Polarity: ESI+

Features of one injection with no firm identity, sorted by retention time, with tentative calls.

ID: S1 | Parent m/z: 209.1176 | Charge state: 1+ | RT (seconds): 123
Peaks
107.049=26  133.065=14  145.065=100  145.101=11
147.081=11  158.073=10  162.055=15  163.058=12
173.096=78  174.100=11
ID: Likely formula C12H16O3 ([M+H]+, ion C12H17O3+).
Fragment ions: 173.096: C12H13O+ (2 H2O lost); 158.073: C11H10O+•; 147.081: C10H11O+ (C2H6O2 lost); 145.101: C11H13+ (CH2O2 + H2O lost); 145.065: C10H9O+ (C2H8O2 lost); 133.065: C9H9O+ (C3H8O2 lost); 107.049: C7H7O+

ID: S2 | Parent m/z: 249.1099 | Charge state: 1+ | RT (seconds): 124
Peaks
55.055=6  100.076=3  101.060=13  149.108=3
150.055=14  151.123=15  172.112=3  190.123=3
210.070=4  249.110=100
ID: Low-mass fragments fit 172.112 C12H14N+, 101.060 C5H9O2+, 100.076 C5H10NO+, 55.055 C4H7+. No confident formula. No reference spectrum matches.

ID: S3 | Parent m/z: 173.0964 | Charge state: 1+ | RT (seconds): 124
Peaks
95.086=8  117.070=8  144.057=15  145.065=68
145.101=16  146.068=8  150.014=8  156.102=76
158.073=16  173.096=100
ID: Composition C12H13O+; not identified further. Possibly formed in the source.
Fragment ions: 173.096: C12H13O+ precursor; 158.073: C11H10O+•; 145.101: C11H13+ (CO lost); 145.065: C10H9O+ (C2H4 lost); 144.057: C10H8O+•; 117.070: C9H9+ (C3H4O lost)

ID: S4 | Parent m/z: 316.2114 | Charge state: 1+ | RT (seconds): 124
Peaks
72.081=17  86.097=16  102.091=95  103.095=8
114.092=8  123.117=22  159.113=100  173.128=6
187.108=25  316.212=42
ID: Likely formula C16H29NO5 ([M+H]+, ion C16H30NO5+). This scan alone may not settle the call.
Chance of each structure for C16H29NO5 [M+H]+: COC(=O)CCC(=O)OCCN1C(C)(C)CC(O)CC1(C)C (9%); CC1(C)CC(OC(=O)CCCC(=O)O)CC(C)(C)N1CCO (in silico) (3%); other (88%)
Fragment ions: 316.212: C16H30NO5+ precursor; 123.117: C9H15+; 114.092: C6H12NO+; 102.091: C5H12NO+; 86.097: C5H12N+; 72.081: C4H10N+

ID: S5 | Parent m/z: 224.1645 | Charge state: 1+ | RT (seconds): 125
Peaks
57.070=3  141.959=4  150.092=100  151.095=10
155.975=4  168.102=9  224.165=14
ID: [M+H]+ of C13H21NO2; a weak lead is 4-[2-(tert-butylamino)-1-hydroxyethyl]-2-methylphenol, Cc1cc(C(O)CNC(C)(C)C)ccc1O or something close to it.
Chance of each structure for C13H21NO2 [M+H]+: 4-[2-(tert-butylamino)-1-hydroxyethyl]-2-methylphenol, Cc1cc(C(O)CNC(C)(C)C)ccc1O (44%); other (56%)
Fragment ions: 224.165: C13H22NO2+ precursor; 168.102: C9H14NO2+ (C4H8 lost); 150.092: C9H12NO+ (C4H10O lost)

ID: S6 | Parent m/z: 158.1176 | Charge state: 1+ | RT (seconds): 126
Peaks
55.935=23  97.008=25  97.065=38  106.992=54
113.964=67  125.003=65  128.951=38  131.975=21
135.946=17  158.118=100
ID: Composition C8H16NO2+; not identified further. Some main peaks are unassigned, so the spectrum may be mixed.

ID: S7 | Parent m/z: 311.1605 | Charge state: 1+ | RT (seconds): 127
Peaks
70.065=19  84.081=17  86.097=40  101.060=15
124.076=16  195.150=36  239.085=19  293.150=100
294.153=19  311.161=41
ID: Tentative composition C15H23N2O5+.
Fragment ions: 311.161: C15H23N2O5+ precursor; 293.150: C15H21N2O4+ (H2O lost); 195.150: C11H19N2O+; 124.076: C7H10NO+; 101.060: C5H9O2+; 86.097: C5H12N+; 84.081: C5H10N+; 70.065: C4H8N+

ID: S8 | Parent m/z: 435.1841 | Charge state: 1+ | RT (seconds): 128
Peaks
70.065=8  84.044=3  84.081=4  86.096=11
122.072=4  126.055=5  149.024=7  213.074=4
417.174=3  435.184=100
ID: Losses from the precursor: H2O to 417.174. Low-mass fragments fit 126.055 C6H8NO2+, 122.072 C6H8N3+, 86.096 C5H12N+, 84.081 C5H10N+, 84.044 C4H6NO+, 70.065 C4H8N+. Possible markers: 86.096 (leucine or isoleucine immonium), 84.081 (lysine or pipecolate immonium), 84.044 (glutamate or glutamine fragment). No confident formula. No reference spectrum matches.

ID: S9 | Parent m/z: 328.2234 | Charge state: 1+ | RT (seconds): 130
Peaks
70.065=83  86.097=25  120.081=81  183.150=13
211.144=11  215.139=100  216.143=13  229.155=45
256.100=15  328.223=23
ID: Likely formula C16H29N3O4 ([M+H]+, ion C16H30N3O4+). Class: Carboxylic acids and derivatives.
Chance of each structure for C16H29N3O4 [M+H]+: Ile-Val-Pro, CCC(C)C(N)C(=O)NC(C(=O)N1CCCC1C(=O)O)C(C)C (9%); Ile-Pro-Val, CCC(C)C(N)C(=O)N1CCCC1C(=O)NC(C(=O)O)C(C)C (7%); Val-Ile-Pro, CCC(C)C(NC(=O)C(N)C(C)C)C(=O)N1CCCC1C(=O)O (3%); other (81%)
Fragment ions: 328.223: C16H30N3O4+ precursor; 229.155: C11H21N2O3+ (C5H9NO lost); 215.139: C10H19N2O3+; 211.144: C11H19N2O2+; 183.150: C10H19N2O+; 120.081: C8H10N+; 86.097: C5H12N+; 70.065: C4H8N+

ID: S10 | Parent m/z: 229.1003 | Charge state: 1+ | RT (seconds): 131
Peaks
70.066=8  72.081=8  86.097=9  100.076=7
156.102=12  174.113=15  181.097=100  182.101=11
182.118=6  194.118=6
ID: Likely formula C10H16N2O2S ([M+H]+, ion C10H17N2O2S+). Class: Carboxylic acids and derivatives. This scan alone may not settle the call.
Chance of each structure for C10H16N2O2S [M+H]+: cyclo(methionylpropyl), CSCCC1NC(=O)C2CCCN2C1=O (36%); other (64%)
Fragment ions: 182.118: C10H16NO2+ (HNS lost); 181.097: C9H13N2O2+ (CH4S lost); 156.102: C8H14NO2+ (C2H3NS lost); 100.076: C5H10NO+; 86.097: C5H12N+; 72.081: C4H10N+; 70.066: C4H8N+

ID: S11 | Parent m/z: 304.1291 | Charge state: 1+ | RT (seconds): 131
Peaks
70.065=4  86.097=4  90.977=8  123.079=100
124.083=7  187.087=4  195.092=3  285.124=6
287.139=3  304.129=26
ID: Likely formula C15H17N3O4 ([M+H]+, ion C15H18N3O4+).
Chance of each structure for C15H17N3O4 [M+H]+: COc1cc(C=O)cc(OC)c1OCc1cnc(C)nc1N (in silico) (16%); other (84%)
Fragment ions: 304.129: C15H18N3O4+ precursor; 187.087: C11H11N2O+; 123.079: C6H9N3+•; 86.097: C5H12N+

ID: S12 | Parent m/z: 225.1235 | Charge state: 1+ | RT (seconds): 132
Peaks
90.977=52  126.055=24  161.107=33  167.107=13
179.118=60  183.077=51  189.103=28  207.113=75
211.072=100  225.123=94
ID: Likely formula C11H16N2O3 ([M+H]+, ion C11H17N2O3+).
Fragment ions: 225.123: C11H17N2O3+ precursor; 207.113: C11H15N2O2+ (H2O lost); 189.103: C11H13N2O+ (2 H2O lost); 183.077: C8H11N2O3+ (C3H6 lost); 179.118: C10H15N2O+ (CH2O2 lost); 167.107: C10H15O2+ (CH2N2O lost); 161.107: C10H13N2+ (CH2O2 + H2O lost); 126.055: C6H8NO2+ (C5H9NO lost)

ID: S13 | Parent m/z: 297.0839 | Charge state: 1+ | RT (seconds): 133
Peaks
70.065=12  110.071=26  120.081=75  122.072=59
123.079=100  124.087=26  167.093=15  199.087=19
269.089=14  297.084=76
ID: [M+H]+ of C12H16N4OS2, probably Cc1ncc(Cn2c(C)c(CCO)sc2=S)c(N)n1. This scan alone may not settle the call.
Chance of each structure for C12H16N4OS2 [M+H]+: Cc1ncc(Cn2c(C)c(CCO)sc2=S)c(N)n1 (70%); other (30%)
Fragment ions: 297.084: C12H17N4OS2+ precursor; 269.089: C11H17N4S2+ (CO lost); 199.087: C12H11N2O+ (H6N2S2 lost); 167.093: C7H11N4O+; 124.087: C6H10N3+ (piece *Cc1cnc(C)nc1N); 123.079: C6H9N3+•; 122.072: C6H8N3+ (piece *Cc1cnc(C)nc1N); 120.081: C8H10N+; 110.071: C5H8N3+ (piece *c1cnc(C)nc1N); 70.065: C4H8N+

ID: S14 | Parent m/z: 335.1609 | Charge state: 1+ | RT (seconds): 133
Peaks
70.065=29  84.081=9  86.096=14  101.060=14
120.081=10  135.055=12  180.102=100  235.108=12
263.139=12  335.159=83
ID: Formula candidates: C17H23N2O5+ (93% of fragment height). Top candidate: [M+H]+ of C17H22N2O5. If C17H23N2O5+: peaks explained: 263.139 C14H19N2O3+, 235.108 C12H15N2O3+, 180.102 C10H14NO2+, 135.055 C7H7N2O+, 120.081 C8H10N+, 101.060 C5H9O2+, 86.096 C5H12N+, 84.081 C5H10N+, 70.065 C4H8N+. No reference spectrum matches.

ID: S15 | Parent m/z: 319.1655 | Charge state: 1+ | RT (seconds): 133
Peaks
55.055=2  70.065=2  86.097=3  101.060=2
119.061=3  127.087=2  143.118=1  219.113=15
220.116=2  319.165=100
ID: Tentative composition C17H23N2O4+.
Chance of each structure for C17H23N2O4 [M]+: O=C(O)CCCCn1c[n+](CCCCC(=O)O)c2ccccc21 (in silico) (15%); other (85%)
Fragment ions: 319.165: C17H23N2O4+ precursor; 219.113: C12H15N2O2+; 143.118: C7H15N2O+; 127.087: C6H11N2O+; 119.061: C7H7N2+; 101.060: C5H9O2+; 86.097: C5H12N+; 70.065: C4H8N+; 55.055: C4H7+

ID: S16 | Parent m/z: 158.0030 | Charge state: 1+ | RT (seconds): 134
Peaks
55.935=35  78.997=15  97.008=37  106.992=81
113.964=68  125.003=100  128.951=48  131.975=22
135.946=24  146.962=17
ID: Probably not a sample metabolite as such: iron adduct ion, FeC5H10O2+. This scan alone may not settle the call.

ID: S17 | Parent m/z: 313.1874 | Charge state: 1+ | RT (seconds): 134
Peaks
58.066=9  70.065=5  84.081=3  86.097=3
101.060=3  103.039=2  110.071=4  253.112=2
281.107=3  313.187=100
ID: Low-mass fragments fit 110.071 C5H8N3+, 103.039 C4H7O3+, 101.060 C5H9O2+, 86.097 C5H12N+, 84.081 C5H10N+, 70.065 C4H8N+, 58.066 C3H8N+. Possible markers: 110.071 (histidine immonium), 86.097 (leucine or isoleucine immonium), 84.081 (lysine or pipecolate immonium). Formula candidates: C14H25N4O4+ (89% of fragment height). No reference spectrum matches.

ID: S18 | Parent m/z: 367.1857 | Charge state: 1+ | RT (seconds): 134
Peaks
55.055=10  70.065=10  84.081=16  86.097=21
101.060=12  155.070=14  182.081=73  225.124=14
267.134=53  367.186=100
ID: Tentative composition C18H27N2O6+. Another ion of the same compound would help confirm this.
Fragment ions: 367.186: C18H27N2O6+ precursor; 267.134: C13H19N2O4+; 225.124: C11H17N2O3+; 182.081: C9H12NO3+; 155.070: C8H11O3+; 101.060: C5H9O2+; 86.097: C5H12N+; 84.081: C5H10N+; 70.065: C4H8N+; 55.055: C4H7+

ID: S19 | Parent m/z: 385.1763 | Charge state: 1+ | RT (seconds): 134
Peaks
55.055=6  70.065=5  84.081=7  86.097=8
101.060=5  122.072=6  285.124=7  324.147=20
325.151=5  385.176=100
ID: Likely formula C21H24N2O5 ([M+H]+, ion C21H25N2O5+). This scan alone may not settle the call.
Chance of each structure for C21H21NO5 [M+NH4]+: (4-oxo-3-phenoxychromen-7-yl) 2-amino-3-methylpentanoate, CCC(C)C(N)C(=O)Oc1ccc2c(=O)c(Oc3ccccc3)coc2c1 (11%); other (89%)
Fragment ions: 385.176: C21H25N2O5+ precursor; 324.147: C19H20N2O3+•; 285.124: C16H17N2O3+; 101.060: C5H9O2+; 86.097: C5H12N+; 84.081: C5H10N+; 70.065: C4H8N+; 55.055: C4H7+

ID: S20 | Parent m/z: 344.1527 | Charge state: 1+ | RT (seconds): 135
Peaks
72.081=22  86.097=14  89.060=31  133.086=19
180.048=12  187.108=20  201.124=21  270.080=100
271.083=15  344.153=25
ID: Tentative composition C19H23ClN3O+. Another ion of the same compound would help confirm this.

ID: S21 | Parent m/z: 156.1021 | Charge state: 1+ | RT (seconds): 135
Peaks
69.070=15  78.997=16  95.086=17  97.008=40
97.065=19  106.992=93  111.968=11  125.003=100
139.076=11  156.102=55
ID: Composition C8H14NO2+; not identified further. Some main peaks are unassigned, so the spectrum may be mixed.

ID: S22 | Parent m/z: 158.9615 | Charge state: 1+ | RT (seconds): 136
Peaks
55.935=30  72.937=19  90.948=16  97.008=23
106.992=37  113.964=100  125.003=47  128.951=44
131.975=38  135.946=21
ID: Likely inorganic or metal-containing ion.

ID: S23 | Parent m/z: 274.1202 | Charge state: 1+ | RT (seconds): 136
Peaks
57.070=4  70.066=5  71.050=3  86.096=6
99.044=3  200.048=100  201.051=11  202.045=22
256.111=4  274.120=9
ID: Tentative composition C13H21ClNO3+.
Chance of each structure for C13H20ClNO3 [M+H]+: CC(C)(C)NCC(O)c1cc(Cl)c(O)c(CO)c1 (9%); CC(C)(C)NCC(O)c1ccc(O)c(CO)c1Cl (3%); other (88%)
Fragment ions: 274.120: C13H21ClNO3+ precursor; 200.048: C9H11ClNO2+ (C4H10O lost); 86.096: C5H12N+; 70.066: C4H8N+

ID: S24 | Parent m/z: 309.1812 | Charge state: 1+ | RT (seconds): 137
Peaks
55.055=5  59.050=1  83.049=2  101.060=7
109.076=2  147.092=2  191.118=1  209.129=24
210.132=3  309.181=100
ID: Likely formula C16H24N2O4 ([M+H]+, ion C16H25N2O4+). Class: Carboxylic acids and derivatives. This scan alone may not settle the call.
Chance of each structure for C16H24N2O4 [M+H]+: CC(=O)NC(C(=O)NC(CO)Cc1ccc(O)cc1)C(C)C (in silico) (15%); other (85%)
Fragment ions: 309.181: C16H25N2O4+ precursor; 209.129: C11H17N2O2+; 191.118: C11H15N2O+; 147.092: C9H11N2+; 109.076: C6H9N2+; 101.060: C5H9O2+; 83.049: C5H7O+; 59.050: C3H7O+; 55.055: C4H7+

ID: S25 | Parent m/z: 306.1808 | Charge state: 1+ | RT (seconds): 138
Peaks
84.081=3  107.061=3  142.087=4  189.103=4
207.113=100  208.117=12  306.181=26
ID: Formula candidates: C16H24N3O3+ (85% of fragment height). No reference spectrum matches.

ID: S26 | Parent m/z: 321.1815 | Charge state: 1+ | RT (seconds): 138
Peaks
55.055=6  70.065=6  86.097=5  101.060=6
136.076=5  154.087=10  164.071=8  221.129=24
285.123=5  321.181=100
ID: Low-mass fragments fit 154.087 C8H12NO2+, 136.076 C8H10NO+, 101.060 C5H9O2+, 86.097 C5H12N+, 70.065 C4H8N+, 55.055 C4H7+. Possible markers: 136.076 (tyrosine immonium), 86.097 (leucine or isoleucine immonium), 70.065 (proline immonium). Formula candidates: C17H25N2O4+ (75% of fragment height). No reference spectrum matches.

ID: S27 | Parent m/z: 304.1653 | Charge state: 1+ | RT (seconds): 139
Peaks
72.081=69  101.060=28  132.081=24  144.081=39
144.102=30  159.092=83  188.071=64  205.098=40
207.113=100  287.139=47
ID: [M+H]+ of C16H21N3O3; probably Val-trp, CC(C)C(N)C(=O)NC(Cc1c[nH]c2ccccc12)C(=O)O or a near isomer. Class: Carboxylic acids and derivatives.
Chance of each structure for C16H21N3O3 [M+H]+: Val-trp, CC(C)C(N)C(=O)NC(Cc1c[nH]c2ccccc12)C(=O)O (71%); tryptophylvaline, CC(C)C(NC(=O)C(N)Cc1c[nH]c2ccccc12)C(=O)O (4%); 2-(2-aminopentanoylamino)-3-(1H-indol-3-yl)propanoic acid, CCCC(N)C(=O)NC(Cc1c[nH]c2ccccc12)C(=O)O (3%); other (22%)
Fragment ions: 287.139: C16H19N2O3+ (NH3 lost); 207.113: C11H15N2O2+ (C5H7NO lost); 205.098: C11H13N2O2+ (C5H9NO lost); 188.071: C11H10NO2+; 159.092: C10H11N2+; 144.102: C7H14NO2+; 144.081: C10H10N+; 132.081: C9H10N+; 101.060: C5H9O2+; 72.081: C4H10N+

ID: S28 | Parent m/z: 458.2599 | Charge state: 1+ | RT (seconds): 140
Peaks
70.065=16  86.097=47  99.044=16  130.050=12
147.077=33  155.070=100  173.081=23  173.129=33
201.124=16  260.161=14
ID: Low-mass fragments fit 173.129 C8H17N2O2+, 173.081 C8H13O4+, 155.070 C8H11O3+, 147.077 C5H11N2O3+, 130.050 C5H8NO3+, 99.044 C5H7O2+, 86.097 C5H12N+, 70.065 C4H8N+. Possible markers: 86.097 (leucine or isoleucine immonium), 70.065 (proline immonium). No confident formula. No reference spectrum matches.

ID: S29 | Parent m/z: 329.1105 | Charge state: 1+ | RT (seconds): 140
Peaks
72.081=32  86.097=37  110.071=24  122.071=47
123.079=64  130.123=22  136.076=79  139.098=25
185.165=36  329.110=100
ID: Low-mass fragments fit 139.098 C6H11N4+, 136.076 C8H10NO+, 130.123 C7H16NO+, 122.071 C6H8N3+, 110.071 C5H8N3+, 86.097 C5H12N+, 72.081 C4H10N+. Possible markers: 136.076 (tyrosine immonium), 110.071 (histidine immonium), 86.097 (leucine or isoleucine immonium). No confident formula. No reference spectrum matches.

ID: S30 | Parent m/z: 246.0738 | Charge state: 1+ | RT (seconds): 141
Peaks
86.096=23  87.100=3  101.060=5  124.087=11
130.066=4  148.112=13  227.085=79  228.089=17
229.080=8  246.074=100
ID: Composition C11H13NNaO4+; not identified further. Another ion of the same compound would help confirm this.
